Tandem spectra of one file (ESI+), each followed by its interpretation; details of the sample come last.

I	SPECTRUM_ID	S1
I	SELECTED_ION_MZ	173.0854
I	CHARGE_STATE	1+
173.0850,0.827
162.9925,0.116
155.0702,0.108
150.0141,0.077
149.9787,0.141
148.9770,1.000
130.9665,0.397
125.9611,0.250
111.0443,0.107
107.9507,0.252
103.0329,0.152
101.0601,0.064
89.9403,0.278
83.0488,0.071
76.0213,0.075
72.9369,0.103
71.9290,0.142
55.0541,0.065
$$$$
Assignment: Tentative composition C6H13N4S+. The call may need more than this one scan. Some main peaks are unassigned, so the spectrum may be mixed. Retention time: 5.6 min.

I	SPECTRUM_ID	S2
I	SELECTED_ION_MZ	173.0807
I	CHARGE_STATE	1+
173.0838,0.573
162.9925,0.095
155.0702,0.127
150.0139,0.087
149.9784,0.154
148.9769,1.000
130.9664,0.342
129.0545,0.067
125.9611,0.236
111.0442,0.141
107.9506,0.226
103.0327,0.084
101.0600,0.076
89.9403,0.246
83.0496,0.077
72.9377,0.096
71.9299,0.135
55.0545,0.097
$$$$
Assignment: Losses from the precursor: H2O to 155.0702. Low-mass fragments fit 155.0702 C8H11O3+, 129.0545 C6H9O3+, 111.0442 C6H7O2+, 101.0600 C5H9O2+, 83.0496 C5H7O+, 55.0545 C4H7+. Retention time: 5.7 min.

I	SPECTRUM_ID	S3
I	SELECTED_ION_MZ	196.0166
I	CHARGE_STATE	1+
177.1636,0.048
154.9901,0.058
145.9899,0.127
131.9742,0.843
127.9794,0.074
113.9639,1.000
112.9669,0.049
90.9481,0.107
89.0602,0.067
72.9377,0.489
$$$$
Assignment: Likely inorganic or metal-containing ion. Retention time: 5.7 min.

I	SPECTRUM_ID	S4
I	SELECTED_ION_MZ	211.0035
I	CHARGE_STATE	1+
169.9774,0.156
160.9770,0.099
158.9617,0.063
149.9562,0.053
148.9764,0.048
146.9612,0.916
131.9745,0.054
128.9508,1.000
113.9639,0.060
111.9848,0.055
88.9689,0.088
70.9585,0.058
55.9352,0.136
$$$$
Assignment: Likely inorganic or metal-containing ion. Retention time: 5.7 min.

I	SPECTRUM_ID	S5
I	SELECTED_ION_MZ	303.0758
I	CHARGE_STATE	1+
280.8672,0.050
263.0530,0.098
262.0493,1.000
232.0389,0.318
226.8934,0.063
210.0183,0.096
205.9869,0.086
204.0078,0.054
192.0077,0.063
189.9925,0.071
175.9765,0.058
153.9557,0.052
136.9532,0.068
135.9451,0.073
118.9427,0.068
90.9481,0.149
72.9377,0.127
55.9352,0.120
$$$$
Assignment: Ranked ion formulas (unconfirmed): C18H11N2O3+ 0.23. Retention time: 5.9 min.

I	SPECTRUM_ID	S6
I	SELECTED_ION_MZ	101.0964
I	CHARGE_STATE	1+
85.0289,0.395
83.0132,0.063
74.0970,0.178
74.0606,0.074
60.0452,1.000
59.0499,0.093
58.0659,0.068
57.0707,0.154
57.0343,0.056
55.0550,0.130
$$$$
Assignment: Ion formula C6H13O+; adduct and structure open. Some main peaks are unassigned, so the spectrum may be mixed. Retention time: 5.9 min.

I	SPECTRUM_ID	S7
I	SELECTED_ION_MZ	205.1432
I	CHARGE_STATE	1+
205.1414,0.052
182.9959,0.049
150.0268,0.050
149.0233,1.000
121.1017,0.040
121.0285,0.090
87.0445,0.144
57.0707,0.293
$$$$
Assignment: Tentative composition C10H21O4+. Some main peaks are unassigned, so the spectrum may be mixed. Retention time: 5.9 min.

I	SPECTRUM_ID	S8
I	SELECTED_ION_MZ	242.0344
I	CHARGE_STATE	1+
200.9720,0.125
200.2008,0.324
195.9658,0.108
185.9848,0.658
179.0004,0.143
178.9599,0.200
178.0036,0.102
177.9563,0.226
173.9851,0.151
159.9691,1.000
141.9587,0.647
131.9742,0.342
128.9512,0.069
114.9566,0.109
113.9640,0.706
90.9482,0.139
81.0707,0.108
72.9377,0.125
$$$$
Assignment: Likely inorganic or metal-containing ion. Retention time: 6.0 min.

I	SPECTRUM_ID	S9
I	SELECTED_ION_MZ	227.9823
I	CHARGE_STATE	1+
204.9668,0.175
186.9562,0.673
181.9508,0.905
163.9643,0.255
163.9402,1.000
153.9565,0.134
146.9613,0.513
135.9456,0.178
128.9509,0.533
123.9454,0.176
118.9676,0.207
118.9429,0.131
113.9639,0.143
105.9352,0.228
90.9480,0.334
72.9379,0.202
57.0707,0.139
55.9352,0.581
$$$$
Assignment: Likely inorganic or metal-containing ion. Retention time: 6.0 min.

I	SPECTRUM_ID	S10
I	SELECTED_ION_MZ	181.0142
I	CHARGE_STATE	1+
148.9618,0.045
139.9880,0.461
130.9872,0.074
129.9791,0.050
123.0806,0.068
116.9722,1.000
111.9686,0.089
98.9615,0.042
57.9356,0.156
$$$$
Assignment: Likely inorganic or metal-containing ion. Retention time: 6.1 min.

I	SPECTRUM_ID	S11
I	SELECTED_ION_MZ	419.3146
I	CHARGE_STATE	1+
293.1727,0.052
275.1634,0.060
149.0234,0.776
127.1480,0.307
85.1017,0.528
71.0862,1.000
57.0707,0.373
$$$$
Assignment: Ion C26H43O4+, likely [M+H]+ of C26H42O4; structure open. Retention time: 6.1 min.
Candidates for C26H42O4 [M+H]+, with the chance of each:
Diisononyl phthalate, CC(C)CCCCCCOC(=O)c1ccccc1C(=O)OCCCCCCC(C)C, p=0.30
Bis(3,5,5-trimethylhexyl) phthalate, CC(CCOC(=O)c1ccccc1C(=O)OCCC(C)CC(C)(C)C)CC(C)(C)C, p=0.05
bis(2,4-dimethylheptyl) benzene-1,2-dicarboxylate, CCCC(C)CC(C)COC(=O)c1ccccc1C(=O)OCC(C)CC(C)CCC, p=0.03
not listed, p=0.62
Fragment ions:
57.0707 C4H9+
71.0862 C5H11+
85.1017 C6H13+
127.1480 C9H19+
149.0234 C8H5O3+
275.1634 C17H23O3+

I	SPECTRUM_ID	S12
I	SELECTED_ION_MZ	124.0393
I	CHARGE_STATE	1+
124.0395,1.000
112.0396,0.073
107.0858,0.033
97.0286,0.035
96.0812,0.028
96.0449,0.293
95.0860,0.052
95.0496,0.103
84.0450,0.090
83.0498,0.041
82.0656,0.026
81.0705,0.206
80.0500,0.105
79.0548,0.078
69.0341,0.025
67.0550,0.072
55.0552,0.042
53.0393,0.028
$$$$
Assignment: Tentative composition C6H6NO2+. The call may need more than this one scan. Retention time: 6.2 min.

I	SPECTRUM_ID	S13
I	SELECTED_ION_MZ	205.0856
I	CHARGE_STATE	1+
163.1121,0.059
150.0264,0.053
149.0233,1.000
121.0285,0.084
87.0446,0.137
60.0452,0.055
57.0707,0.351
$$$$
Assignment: [M+H-H2O]+ of C12H14O4; probably Monobutyl phthalate, CCCCOC(=O)c1ccccc1C(=O)O or a near isomer. Retention time: 6.2 min.
Candidates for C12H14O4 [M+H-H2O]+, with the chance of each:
Monobutyl phthalate, CCCCOC(=O)c1ccccc1C(=O)O, p=0.32
not listed, p=0.68
Fragment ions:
57.0707 C4H9+
87.0446 C4H7O2+
121.0285 C7H5O2+ (C5H8O lost)
149.0233 C8H5O3+ (C4H8 lost)

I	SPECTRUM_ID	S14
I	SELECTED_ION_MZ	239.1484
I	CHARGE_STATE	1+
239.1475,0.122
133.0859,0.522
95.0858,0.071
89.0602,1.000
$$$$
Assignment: [M+H]+ of C10H22O6; probably pentaethylene glycol, OCCOCCOCCOCCOCCO or a near isomer. Retention time: 6.2 min.
Candidates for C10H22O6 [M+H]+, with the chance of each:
pentaethylene glycol, OCCOCCOCCOCCOCCO, p=0.44
not listed, p=0.56
Fragment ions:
89.0602 C4H9O2+
95.0858 C7H11+
133.0859 C6H13O3+
239.1475 C10H23O6+ precursor

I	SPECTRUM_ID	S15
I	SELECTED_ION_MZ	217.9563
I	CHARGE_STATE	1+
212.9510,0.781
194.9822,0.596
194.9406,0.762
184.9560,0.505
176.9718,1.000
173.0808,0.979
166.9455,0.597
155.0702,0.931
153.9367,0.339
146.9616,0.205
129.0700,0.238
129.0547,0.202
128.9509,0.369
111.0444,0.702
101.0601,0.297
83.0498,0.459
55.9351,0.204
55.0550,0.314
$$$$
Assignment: No annotation. Retention time: 6.3 min.

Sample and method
Study design: Arabidopsis Col-0 plants were locally inoculated with avirulent or virulent Pseudomonas syringae, or MgCl2 as control, to induce systemic acquired resistance. Metabolomics of local infected leaves and uninfected distal leaves was compared.
Run type: blank
Dataset: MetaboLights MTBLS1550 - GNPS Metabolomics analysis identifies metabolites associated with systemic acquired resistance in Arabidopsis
